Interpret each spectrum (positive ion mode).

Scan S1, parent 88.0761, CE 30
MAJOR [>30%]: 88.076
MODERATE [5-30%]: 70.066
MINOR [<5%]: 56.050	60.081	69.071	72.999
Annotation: Main product ions: 70.066 C4H8N+, 60.081 C3H10N+, 56.050 C3H6N+. Composition C4H10NO+; not identified further. RT = 900 s.
Structure candidates, most likely first: Diethanolamine, OCCNCCO as [M+H-H2O]+ 28% | 1,2-dimethylaziridin-2-ol, CN1CC1(C)O as [M+H]+ 5% | 2-(1-Aziridinyl)ethanol, OCCN1CC1 as [M+H]+ 4% | none of these 63%

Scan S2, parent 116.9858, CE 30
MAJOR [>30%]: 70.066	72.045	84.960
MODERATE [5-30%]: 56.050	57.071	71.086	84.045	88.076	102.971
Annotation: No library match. No confident formula. Losses from the precursor: CH4O to 84.960. RT = 900 s

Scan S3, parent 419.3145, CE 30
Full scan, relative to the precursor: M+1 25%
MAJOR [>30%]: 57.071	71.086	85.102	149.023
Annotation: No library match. No confident formula. Fragments with one fitting formula: 85.102 C6H13+, 71.086 C5H11+. RT = 901 s

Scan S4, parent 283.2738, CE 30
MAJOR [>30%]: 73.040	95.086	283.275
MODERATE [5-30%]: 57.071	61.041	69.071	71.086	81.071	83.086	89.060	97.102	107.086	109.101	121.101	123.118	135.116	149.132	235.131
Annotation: Fragment formulas: 95.086 C7H11+, 73.040 C2H5N2O+. Likely formula C17H34N2O ([M+H]+, ion C17H35N2O+). RT = 901 s.
Structure candidates for C17H34N2O [M+H]+, most likely first: [(Z)-hexadec-7-enyl]urea, CCCCCCCCC=CCCCCCCNC(N)=O 46% | none of these 54%

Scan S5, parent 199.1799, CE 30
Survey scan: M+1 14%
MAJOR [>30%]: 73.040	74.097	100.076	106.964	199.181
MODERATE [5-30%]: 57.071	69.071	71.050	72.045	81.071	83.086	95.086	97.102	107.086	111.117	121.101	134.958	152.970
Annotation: Assigned ions: 74.097 C4H12N+, 73.040 C2H5N2O+. Likely formula C11H22N2O ([M+H]+, ion C11H23N2O+). RT = 902 s.
Structure candidates for C11H22N2O [M+H]+, most likely first: 3-cyclohexyl-1,1-diethylurea, CCN(CC)C(=O)NC1CCCCC1 10% | none of these 90%

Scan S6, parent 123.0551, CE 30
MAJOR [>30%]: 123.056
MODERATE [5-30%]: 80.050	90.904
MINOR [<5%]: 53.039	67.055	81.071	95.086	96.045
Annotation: Assigned ions: 96.045 C5H6NO+, 80.050 C5H6N+, 67.055 C5H7+, 53.039 C4H5+. Likely Nicotinamide, NC(=O)c1cccnc1 (C6H6N2O, [M+H]+). Class: Pyridines and derivatives. RT = 902 s.
Structure candidates for C6H6N2O [M+H]+, most likely first: Nicotinamide, NC(=O)c1cccnc1 88% | Isonicotinamide, NC(=O)c1ccncc1 6% | none of these 6%

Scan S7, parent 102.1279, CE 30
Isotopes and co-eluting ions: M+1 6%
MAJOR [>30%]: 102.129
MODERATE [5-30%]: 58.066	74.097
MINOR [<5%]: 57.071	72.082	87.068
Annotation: Assigned ions: 74.097 C4H12N+, 72.082 C4H10N+, 58.066 C3H8N+. Likely Triethylamine, CCN(CC)CC (C6H15N, [M+H]+). Class: Organonitrogen compounds. RT = 902 s.
Structure candidates for C6H15N [M+H]+, most likely first: Triethylamine, CCN(CC)CC 78% | none of these 22%

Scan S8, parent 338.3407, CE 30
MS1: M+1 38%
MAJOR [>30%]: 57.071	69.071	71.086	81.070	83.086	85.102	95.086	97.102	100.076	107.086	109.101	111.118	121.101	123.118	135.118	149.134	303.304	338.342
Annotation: Main product ions: 97.102 C7H13+, 83.086 C6H11+, 69.071 C5H9+, 57.071 C4H9+. Likely the lipid FA 22:1 amide (C22H43NO, [M+H]+). RT = 902 s

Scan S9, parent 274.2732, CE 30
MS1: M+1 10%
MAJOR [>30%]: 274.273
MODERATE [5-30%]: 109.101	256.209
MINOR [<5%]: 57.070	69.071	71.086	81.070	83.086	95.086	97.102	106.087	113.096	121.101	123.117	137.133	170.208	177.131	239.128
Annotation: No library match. No confident formula. Fragments with one fitting formula: 106.087 C4H12NO2+, 71.086 C5H11+, 69.071 C5H9+, 57.070 C4H9+. RT = 902 s

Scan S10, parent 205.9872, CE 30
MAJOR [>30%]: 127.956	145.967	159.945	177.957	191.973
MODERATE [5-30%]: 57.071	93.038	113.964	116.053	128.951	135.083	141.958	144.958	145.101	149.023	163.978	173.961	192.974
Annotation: Reads as inorganic or metal-containing ion. RT = 903 s

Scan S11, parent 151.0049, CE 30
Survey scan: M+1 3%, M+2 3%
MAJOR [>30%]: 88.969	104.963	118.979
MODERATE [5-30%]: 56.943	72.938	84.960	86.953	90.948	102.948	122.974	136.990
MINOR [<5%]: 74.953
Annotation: Reads as inorganic or metal-containing ion. RT = 905 s

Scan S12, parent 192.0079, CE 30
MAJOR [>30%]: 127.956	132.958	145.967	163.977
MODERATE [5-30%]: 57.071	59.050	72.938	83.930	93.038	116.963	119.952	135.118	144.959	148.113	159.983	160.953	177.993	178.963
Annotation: Reads as inorganic or metal-containing ion. RT = 905 s

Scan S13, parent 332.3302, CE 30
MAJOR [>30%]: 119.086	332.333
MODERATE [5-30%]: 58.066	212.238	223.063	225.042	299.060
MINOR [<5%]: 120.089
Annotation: Main product ions: 212.238 C14H30N+, 119.086 C9H11+. Likely dodecyl-[(4-ethylphenyl)methyl]-dimethylazanium, CCCCCCCCCCCC[N+](C)(C)Cc1ccc(CC)cc1 or a close isomer (C23H42N, [M]+). Class: Benzene and substituted derivatives. The spectrum may be mixed. RT = 905 s.
Structure candidates for C23H42N [M]+, most likely first: dodecyl-[(4-ethylphenyl)methyl]-dimethylazanium, CCCCCCCCCCCC[N+](C)(C)Cc1ccc(CC)cc1 70% | none of these 30%

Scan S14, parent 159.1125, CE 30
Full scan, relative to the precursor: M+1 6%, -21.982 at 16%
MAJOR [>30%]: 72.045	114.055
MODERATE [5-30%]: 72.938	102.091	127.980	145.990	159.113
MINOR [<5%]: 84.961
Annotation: Fragment formulas: 114.055 C5H8NO2+, 102.091 C5H12NO+, 72.045 C3H6NO+. Tentatively N,N-dimethylmorpholine-4-carboxamide, CN(C)C(=O)N1CCOCC1 (C7H14N2O2, [M+H]+). RT = 906 s.
Structure candidates for C7H14N2O2 [M+H]+, most likely first: N,N-dimethylmorpholine-4-carboxamide, CN(C)C(=O)N1CCOCC1 55% | none of these 45%

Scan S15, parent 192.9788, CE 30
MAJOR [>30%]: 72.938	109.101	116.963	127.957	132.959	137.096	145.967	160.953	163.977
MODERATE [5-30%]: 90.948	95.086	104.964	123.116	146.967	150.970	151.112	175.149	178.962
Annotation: Reads as inorganic or metal-containing ion. RT = 907 s

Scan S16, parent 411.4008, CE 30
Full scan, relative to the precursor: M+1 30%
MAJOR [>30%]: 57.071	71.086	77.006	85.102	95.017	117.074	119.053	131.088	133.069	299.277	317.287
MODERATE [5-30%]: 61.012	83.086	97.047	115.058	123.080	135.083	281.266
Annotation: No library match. No confident formula. Fragments with one fitting formula: 85.102 C6H13+, 83.086 C6H11+, 71.086 C5H11+. RT = 908 s

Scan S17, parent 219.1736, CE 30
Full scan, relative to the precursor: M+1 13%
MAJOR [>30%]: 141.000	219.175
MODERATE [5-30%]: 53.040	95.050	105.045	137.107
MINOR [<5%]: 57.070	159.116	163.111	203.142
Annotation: Fragments: 95.050 C6H7O+, 53.040 C4H5+. Ion formula probably C15H23O+. RT = 908 s

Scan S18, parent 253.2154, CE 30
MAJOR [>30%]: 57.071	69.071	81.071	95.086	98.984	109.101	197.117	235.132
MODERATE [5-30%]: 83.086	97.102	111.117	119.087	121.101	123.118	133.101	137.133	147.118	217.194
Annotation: Fragments: 95.086 C7H11+, 69.071 C5H9+, 57.071 C4H9+. Composition C16H29O2+; not identified further. RT = 908 s

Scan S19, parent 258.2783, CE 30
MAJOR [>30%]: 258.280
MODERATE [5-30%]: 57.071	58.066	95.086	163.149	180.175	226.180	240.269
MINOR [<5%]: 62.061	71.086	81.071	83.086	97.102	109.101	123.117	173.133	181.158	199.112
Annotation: Assigned ions: 58.066 C3H8N+, 57.071 C4H9+. Composition C16H36NO+; not identified further. RT = 909 s

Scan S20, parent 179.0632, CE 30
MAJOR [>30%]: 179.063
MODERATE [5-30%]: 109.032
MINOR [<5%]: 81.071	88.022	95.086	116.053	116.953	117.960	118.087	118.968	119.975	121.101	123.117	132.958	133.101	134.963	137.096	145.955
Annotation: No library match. No confident formula. Fragments with one fitting formula: 118.087 C5H12NO2+. RT = 909 s

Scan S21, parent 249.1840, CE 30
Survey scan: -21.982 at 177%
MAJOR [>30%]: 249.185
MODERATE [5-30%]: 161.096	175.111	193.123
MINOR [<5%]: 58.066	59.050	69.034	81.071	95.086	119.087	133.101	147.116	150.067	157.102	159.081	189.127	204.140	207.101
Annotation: Likely 3',5'-Bis(tert-butyl)-4'-hydroxyacetophenone, CC(=O)c1cc(C(C)(C)C)c(O)c(C(C)(C)C)c1 (C16H24O2, [M+H]+). This scan alone may not settle the call. RT = 909 s.
Structure candidates for C16H24O2 [M+H]+, most likely first: 3',5'-Bis(tert-butyl)-4'-hydroxyacetophenone, CC(=O)c1cc(C(C)(C)C)c(O)c(C(C)(C)C)c1 70% | 1-(3,5-ditert-butyl-2-hydroxyphenyl)ethanone, CC(=O)c1cc(C(C)(C)C)cc(C(C)(C)C)c1O 3% | 7-tert-butyl-2,2,8-trimethyl-3,4-dihydrochromen-6-ol, Cc1c2c(cc(O)c1C(C)(C)C)CCC(C)(C)O2 3% | none of these 24%

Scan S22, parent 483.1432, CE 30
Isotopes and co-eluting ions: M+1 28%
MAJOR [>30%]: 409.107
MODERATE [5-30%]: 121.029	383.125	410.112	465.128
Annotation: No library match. Tentative formulas, best first: C21H27N2O9S+, score 0.08. RT = 909 s

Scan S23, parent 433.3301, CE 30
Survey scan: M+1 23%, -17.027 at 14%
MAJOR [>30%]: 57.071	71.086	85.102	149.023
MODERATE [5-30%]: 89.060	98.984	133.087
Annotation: Likely formula C27H44O4 ([M+H]+, ion C27H45O4+). Class: Benzene and substituted derivatives. RT = 910 s.
Structure candidates for C27H44O4 [M+H]+, most likely first: CC(C)CCCCCCCOC(=O)c1ccccc1C(=O)OCCCCCCC(C)C 14% | 2-O-decyl 1-O-nonyl benzene-1,2-dicarboxylate, CCCCCCCCCCOC(=O)c1ccccc1C(=O)OCCCCCCCCC 9% | none of these 77%

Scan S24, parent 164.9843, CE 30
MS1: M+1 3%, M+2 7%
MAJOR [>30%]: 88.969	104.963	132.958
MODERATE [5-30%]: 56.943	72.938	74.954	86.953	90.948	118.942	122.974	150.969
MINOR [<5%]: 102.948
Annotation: Reads as inorganic or metal-containing ion. RT = 910 s

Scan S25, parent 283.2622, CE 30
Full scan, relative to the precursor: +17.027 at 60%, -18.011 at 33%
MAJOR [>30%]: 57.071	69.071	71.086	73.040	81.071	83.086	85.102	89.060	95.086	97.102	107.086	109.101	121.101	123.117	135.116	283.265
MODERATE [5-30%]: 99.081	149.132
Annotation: Fragment formulas: 109.101 C8H13+, 95.086 C7H11+. Likely formula C18H34O2 ([M+H]+, ion C18H35O2+). RT = 910 s

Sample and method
Species: Homo sapiens
Instrument: Agilent 6545 QTOF
Preparation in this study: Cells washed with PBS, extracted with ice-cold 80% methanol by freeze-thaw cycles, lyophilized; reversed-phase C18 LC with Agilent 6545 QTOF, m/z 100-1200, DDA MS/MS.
Run details: extract: 80% methanol; material: breast cancer cells; strain: MDA-MB-231; genotype: control (empty vector); chromatography: Reversed phase; Agilent InfityLab Poroshell 120 SB-C18 (100 x 2.1mm, 2.7um)
Data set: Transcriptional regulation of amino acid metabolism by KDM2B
